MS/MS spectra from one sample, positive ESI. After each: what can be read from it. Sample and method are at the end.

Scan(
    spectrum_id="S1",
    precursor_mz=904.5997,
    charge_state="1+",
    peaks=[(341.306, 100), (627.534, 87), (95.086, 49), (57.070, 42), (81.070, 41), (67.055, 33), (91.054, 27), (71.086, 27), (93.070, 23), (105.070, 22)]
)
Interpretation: Formula: undetermined. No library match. tR 358 s.

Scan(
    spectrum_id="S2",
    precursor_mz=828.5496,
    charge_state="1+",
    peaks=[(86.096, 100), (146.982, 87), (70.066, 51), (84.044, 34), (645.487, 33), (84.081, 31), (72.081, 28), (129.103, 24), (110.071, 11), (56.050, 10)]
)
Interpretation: Likely formula C46H80NO8P ([M+Na]+, ion C46H80NNaO8P+). Likely class: Glycerophospholipids. Estimated probability 0.82. tR 331 s.
Fragment ions: m/z 56.050 C3H6N+; m/z 70.066 C4H8N+; m/z 72.081 C4H10N+; m/z 84.044 C4H6NO+; m/z 84.081 C5H10N+; m/z 86.096 C5H12N+; m/z 146.982 C2H5NaO4P+

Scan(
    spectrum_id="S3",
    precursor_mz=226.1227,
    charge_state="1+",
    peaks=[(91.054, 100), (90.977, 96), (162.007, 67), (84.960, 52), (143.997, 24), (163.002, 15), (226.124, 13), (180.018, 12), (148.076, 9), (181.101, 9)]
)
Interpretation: Tentative composition C15H16NO+. Some main peaks are unassigned, so the spectrum may be mixed. tR 303 s.

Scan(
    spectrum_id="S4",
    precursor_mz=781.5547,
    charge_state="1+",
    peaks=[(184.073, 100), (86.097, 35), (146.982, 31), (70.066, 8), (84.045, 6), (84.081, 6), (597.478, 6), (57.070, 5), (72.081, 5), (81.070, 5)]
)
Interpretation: Formula: undetermined. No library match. tR 325 s.

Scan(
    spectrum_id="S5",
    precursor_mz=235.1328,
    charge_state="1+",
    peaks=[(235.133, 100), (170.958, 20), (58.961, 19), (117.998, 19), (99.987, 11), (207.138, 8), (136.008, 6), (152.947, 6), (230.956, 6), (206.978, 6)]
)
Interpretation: Ion formula C14H19O3+; adduct and structure open. This scan alone may not settle the call. tR 325 s.

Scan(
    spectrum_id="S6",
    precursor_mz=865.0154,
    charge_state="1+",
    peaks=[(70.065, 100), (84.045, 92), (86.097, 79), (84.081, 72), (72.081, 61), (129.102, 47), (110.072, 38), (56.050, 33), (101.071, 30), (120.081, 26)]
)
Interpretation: Formula: undetermined. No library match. tR 318 s.

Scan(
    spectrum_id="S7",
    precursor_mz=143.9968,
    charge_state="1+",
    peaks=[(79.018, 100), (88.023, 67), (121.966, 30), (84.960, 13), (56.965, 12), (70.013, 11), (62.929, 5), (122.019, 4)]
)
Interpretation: Likely inorganic or metal-containing ion. This scan alone may not settle the call. Estimated probability 0.78. tR 373 s.

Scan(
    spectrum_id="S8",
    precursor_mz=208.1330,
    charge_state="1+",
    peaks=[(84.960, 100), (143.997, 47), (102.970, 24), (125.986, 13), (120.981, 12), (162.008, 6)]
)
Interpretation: Tentative composition C12H18NO2+. Some main peaks are unassigned, so the spectrum may be mixed. tR 241 s.

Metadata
Run details: blank injection
